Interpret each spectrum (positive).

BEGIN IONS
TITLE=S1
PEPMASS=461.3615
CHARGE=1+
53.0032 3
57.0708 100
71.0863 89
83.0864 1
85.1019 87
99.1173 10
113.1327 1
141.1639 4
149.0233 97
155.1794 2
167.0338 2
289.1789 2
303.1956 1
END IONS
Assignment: Tentatively CC(C)CCCCCCCCOC(=O)c1ccccc1C(=O)OCCCCCCCC(C)C or a related isomer (C29H48O4, [M+H]+). Class: Benzene and substituted derivatives. (p = 0.51). RT = 43.6 min.
Structure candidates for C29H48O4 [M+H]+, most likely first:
CC(C)CCCCCCCCOC(=O)c1ccccc1C(=O)OCCCCCCCC(C)C 16%
1-O-decyl 2-O-undecyl benzene-1,2-dicarboxylate, CCCCCCCCCCCOC(=O)c1ccccc1C(=O)OCCCCCCCCCC 8%
CC(C)CCCCCCCCCCOC(=O)c1ccccc1C(=O)OCCCCCC(C)C 5%
1-O-decyl 2-O-(9-methyldecyl) benzene-1,2-dicarboxylate, CCCCCCCCCCOC(=O)c1ccccc1C(=O)OCCCCCCCCC(C)C 4%
2-O-(8-methylnonyl) 1-O-undecyl benzene-1,2-dicarboxylate, CCCCCCCCCCCOC(=O)c1ccccc1C(=O)OCCCCCCCC(C)C 3%
not listed 64%
Peaks:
57.0708 = C4H9+
71.0863 = C5H11+
85.1019 = C6H13+
99.1173 = C7H15+
149.0233 = C8H5O3+

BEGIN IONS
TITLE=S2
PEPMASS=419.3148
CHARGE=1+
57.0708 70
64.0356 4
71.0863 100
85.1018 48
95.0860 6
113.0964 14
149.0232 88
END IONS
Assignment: Low-mass fragments fit 113.0964 C7H13O+, 95.0860 C7H11+, 85.1018 C6H13+. RT = 43.7 min

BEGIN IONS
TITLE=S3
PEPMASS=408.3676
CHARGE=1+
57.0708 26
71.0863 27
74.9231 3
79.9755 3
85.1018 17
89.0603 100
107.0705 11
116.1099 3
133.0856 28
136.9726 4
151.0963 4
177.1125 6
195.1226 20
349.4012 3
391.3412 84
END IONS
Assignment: Tentatively 2-[2-[2-(2-tetradecoxyethoxy)ethoxy]ethoxy]ethanol, CCCCCCCCCCCCCCOCCOCCOCCOCCO or a related isomer (C22H46O5, [M+NH4]+). Class: Organooxygen compounds. (p = 0.68). RT = 43.8 min.
Structure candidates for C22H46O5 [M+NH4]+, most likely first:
2-[2-[2-(2-tetradecoxyethoxy)ethoxy]ethoxy]ethanol, CCCCCCCCCCCCCCOCCOCCOCCOCCO 68%
not listed 32%
Peaks:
57.0708 = C4H9+
71.0863 = C5H11+
85.1018 = C6H13+
107.0705 = C4H11O3+
151.0963 = C6H15O4+
195.1226 = C8H19O5+

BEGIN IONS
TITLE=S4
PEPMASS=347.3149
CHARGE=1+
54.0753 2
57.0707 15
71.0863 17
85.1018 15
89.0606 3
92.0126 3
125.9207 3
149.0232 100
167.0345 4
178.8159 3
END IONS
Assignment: Best ion formula, uncertain: C20H43O4+. RT = 43.8 min

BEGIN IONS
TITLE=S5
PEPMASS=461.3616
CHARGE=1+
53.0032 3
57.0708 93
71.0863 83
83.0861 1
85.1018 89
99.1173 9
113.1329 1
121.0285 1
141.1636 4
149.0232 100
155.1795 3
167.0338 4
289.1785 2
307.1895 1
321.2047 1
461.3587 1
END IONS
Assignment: Tentatively CC(C)CCCCCCCCOC(=O)c1ccccc1C(=O)OCCCCCCCC(C)C or a related isomer (C29H48O4, [M+H]+). (p = 0.51). RT = 43.8 min.
Structure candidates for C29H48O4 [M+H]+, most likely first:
CC(C)CCCCCCCCOC(=O)c1ccccc1C(=O)OCCCCCCCC(C)C 16%
1-O-decyl 2-O-undecyl benzene-1,2-dicarboxylate, CCCCCCCCCCCOC(=O)c1ccccc1C(=O)OCCCCCCCCCC 8%
CC(C)CCCCCCCCCCOC(=O)c1ccccc1C(=O)OCCCCCC(C)C 5%
1-O-decyl 2-O-(9-methyldecyl) benzene-1,2-dicarboxylate, CCCCCCCCCCOC(=O)c1ccccc1C(=O)OCCCCCCCCC(C)C 4%
2-O-(8-methylnonyl) 1-O-undecyl benzene-1,2-dicarboxylate, CCCCCCCCCCCOC(=O)c1ccccc1C(=O)OCCCCCCCC(C)C 3%
not listed 64%
Peaks:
57.0708 = C4H9+
71.0863 = C5H11+
85.1018 = C6H13+
99.1173 = C7H15+
149.0232 = C8H5O3+
167.0338 = C8H7O4+
461.3587 = precursor

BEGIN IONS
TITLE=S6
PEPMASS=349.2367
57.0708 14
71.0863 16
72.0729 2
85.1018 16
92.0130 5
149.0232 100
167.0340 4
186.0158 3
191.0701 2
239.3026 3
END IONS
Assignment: Tentatively 2-O-(8-methylnonyl) 1-O-propyl benzene-1,2-dicarboxylate, CCCOC(=O)c1ccccc1C(=O)OCCCCCCCC(C)C or a related isomer (C21H32O4, [M+H]+). (p = 0.51). RT = 43.8 min.
Peaks:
57.0708 = C4H9+
71.0863 = C5H11+
85.1018 = C6H13+
149.0232 = C8H5O3+

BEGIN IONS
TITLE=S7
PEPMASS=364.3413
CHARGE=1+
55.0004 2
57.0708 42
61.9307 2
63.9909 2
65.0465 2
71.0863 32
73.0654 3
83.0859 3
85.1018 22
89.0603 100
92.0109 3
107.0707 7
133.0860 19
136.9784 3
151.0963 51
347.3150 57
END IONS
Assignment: Tentatively 2-[2-(2-tetradecoxyethoxy)ethoxy]ethanol, CCCCCCCCCCCCCCOCCOCCOCCO or a related isomer (C20H42O4, [M+NH4]+). (p = 0.58). RT = 43.8 min.
Structure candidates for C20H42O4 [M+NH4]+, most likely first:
2-[2-(2-tetradecoxyethoxy)ethoxy]ethanol, CCCCCCCCCCCCCCOCCOCCOCCO 58%
not listed 42%
Peaks:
57.0708 = C4H9+
71.0863 = C5H11+
85.1018 = C6H13+
107.0707 = C4H11O3+
151.0963 = C6H15O4+

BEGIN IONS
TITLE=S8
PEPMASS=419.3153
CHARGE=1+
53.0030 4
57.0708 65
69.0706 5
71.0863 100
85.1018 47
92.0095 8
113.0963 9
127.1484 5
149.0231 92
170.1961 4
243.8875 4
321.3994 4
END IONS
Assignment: Low-mass fragments fit 127.1484 C9H19+, 113.0963 C7H13O+, 85.1018 C6H13+, 69.0706 C5H9+. RT = 43.9 min

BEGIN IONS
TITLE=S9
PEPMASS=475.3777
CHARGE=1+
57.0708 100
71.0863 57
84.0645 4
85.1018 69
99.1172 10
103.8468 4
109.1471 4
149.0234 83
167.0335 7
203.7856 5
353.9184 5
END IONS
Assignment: C30H51O4+; most likely C30H50O4 as [M+H]+. No structure assigned. Class: Benzene and substituted derivatives. (p = 0.88). RT = 43.9 min.
Structure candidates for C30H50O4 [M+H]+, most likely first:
bis(9-methyldecyl) benzene-1,2-dicarboxylate, CC(C)CCCCCCCCOC(=O)c1ccccc1C(=O)OCCCCCCCCC(C)C 15%
Diundecyl phthalate, CCCCCCCCCCCOC(=O)c1ccccc1C(=O)OCCCCCCCCCCC 7%
bis(3,7,7-trimethyloctyl) benzene-1,2-dicarboxylate, CC(CCCC(C)(C)C)CCOC(=O)c1ccccc1C(=O)OCCC(C)CCCC(C)(C)C 5%
not listed 73%
Peaks:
57.0708 = C4H9+
71.0863 = C5H11+
85.1018 = C6H13+
99.1172 = C7H15+
149.0234 = C8H5O3+
167.0335 = C8H7O4+

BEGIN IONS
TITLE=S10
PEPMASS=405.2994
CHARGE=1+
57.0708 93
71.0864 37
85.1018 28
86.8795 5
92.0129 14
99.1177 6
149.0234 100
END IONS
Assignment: C25H41O4+; most likely C25H40O4 as [M+H]+. No structure assigned. (p = 0.98). RT = 43.9 min.
Structure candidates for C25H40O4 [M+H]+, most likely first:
1-O-heptyl 2-O-(8-methylnonyl) benzene-1,2-dicarboxylate, CCCCCCCOC(=O)c1ccccc1C(=O)OCCCCCCCC(C)C 20%
CC(C)CCCCCCCOC(=O)c1ccccc1C(=O)OCCCCC(C)C (in silico) 10%
CC(C)CCCCCCOC(=O)c1ccccc1C(=O)OCCCCCC(C)C 5%
CCCCCCCCCCOC(=O)c1ccccc1C(=O)OC(C(C)C)C(C)C 4%
not listed 61%
Peaks:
57.0708 = C4H9+
71.0864 = C5H11+
85.1018 = C6H13+
99.1177 = C7H15+
149.0234 = C8H5O3+

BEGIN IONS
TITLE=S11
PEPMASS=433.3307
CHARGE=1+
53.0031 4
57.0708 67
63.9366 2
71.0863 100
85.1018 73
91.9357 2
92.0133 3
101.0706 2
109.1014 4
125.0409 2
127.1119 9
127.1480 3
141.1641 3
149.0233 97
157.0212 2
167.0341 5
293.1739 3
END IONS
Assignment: C27H45O4+; most likely C27H44O4 as [M+H]+. No structure assigned. Class: Benzene and substituted derivatives. (p = 0.91). RT = 43.9 min.
Structure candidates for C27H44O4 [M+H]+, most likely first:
CC(C)CCCCCCCOC(=O)c1ccccc1C(=O)OCCCCCCC(C)C 14%
2-O-decyl 1-O-nonyl benzene-1,2-dicarboxylate, CCCCCCCCCCOC(=O)c1ccccc1C(=O)OCCCCCCCCC 9%
not listed 77%
Peaks:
57.0708 = C4H9+
71.0863 = C5H11+
85.1018 = C6H13+
127.1119 = C8H15O+
149.0233 = C8H5O3+
167.0341 = C8H7O4+

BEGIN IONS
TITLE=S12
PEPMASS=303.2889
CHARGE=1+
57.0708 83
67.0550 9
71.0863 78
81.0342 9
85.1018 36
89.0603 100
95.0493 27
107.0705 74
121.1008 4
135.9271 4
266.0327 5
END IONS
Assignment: Tentatively 2-(2-tetradecoxyethoxy)ethanol, CCCCCCCCCCCCCCOCCOCCO or a related isomer (C18H38O3, [M+H]+). Class: Organooxygen compounds. (p = 0.57). RT = 44.0 min.
Structure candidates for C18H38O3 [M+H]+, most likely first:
2-(2-tetradecoxyethoxy)ethanol, CCCCCCCCCCCCCCOCCOCCO 57%
not listed 43%
Peaks:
57.0708 = C4H9+
67.0550 = C5H7+
71.0863 = C5H11+
85.1018 = C6H13+
107.0705 = C4H11O3+ (loss of C14H28)
121.1008 = C9H13+ (loss of C9H26O3)

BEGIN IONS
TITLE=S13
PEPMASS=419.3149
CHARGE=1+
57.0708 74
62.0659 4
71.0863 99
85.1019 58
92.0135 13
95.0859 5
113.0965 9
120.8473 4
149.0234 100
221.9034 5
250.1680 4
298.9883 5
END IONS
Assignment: Low-mass fragments fit 149.0234 C8H5O3+, 113.0965 C7H13O+, 95.0859 C7H11+, 85.1019 C6H13+. RT = 44.1 min

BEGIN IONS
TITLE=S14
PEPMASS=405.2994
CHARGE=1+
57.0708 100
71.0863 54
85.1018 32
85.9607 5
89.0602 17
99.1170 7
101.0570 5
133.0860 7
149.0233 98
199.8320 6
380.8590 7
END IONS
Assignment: C25H41O4+; most likely C25H40O4 as [M+H]+. No structure assigned. Class: Benzene and substituted derivatives. (p = 0.97). RT = 44.1 min.
Structure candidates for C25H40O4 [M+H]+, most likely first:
1-O-heptyl 2-O-(8-methylnonyl) benzene-1,2-dicarboxylate, CCCCCCCOC(=O)c1ccccc1C(=O)OCCCCCCCC(C)C 20%
CC(C)CCCCCCCOC(=O)c1ccccc1C(=O)OCCCCC(C)C (in silico) 10%
CC(C)CCCCCCOC(=O)c1ccccc1C(=O)OCCCCCC(C)C 5%
CCCCCCCCCCOC(=O)c1ccccc1C(=O)OC(C(C)C)C(C)C 4%
not listed 61%
Peaks:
57.0708 = C4H9+
71.0863 = C5H11+
85.1018 = C6H13+
99.1170 = C7H15+
149.0233 = C8H5O3+

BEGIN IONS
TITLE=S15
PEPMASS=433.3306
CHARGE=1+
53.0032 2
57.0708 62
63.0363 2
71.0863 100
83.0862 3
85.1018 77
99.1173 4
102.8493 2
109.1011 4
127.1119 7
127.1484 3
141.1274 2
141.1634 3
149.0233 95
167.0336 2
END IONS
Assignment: C27H45O4+; most likely C27H44O4 as [M+H]+. No structure assigned. (p = 0.92). RT = 44.1 min.
Structure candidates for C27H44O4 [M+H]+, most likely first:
CC(C)CCCCCCCOC(=O)c1ccccc1C(=O)OCCCCCCC(C)C 14%
2-O-decyl 1-O-nonyl benzene-1,2-dicarboxylate, CCCCCCCCCCOC(=O)c1ccccc1C(=O)OCCCCCCCCC 9%
not listed 77%
Peaks:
57.0708 = C4H9+
71.0863 = C5H11+
85.1018 = C6H13+
127.1119 = C8H15O+
149.0233 = C8H5O3+

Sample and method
Instrument: Q Exactive
Study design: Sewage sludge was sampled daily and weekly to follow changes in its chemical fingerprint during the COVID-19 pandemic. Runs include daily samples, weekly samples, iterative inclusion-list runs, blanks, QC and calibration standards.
Material: sewage sludge
Method: iterative inclusion list acquisition
Data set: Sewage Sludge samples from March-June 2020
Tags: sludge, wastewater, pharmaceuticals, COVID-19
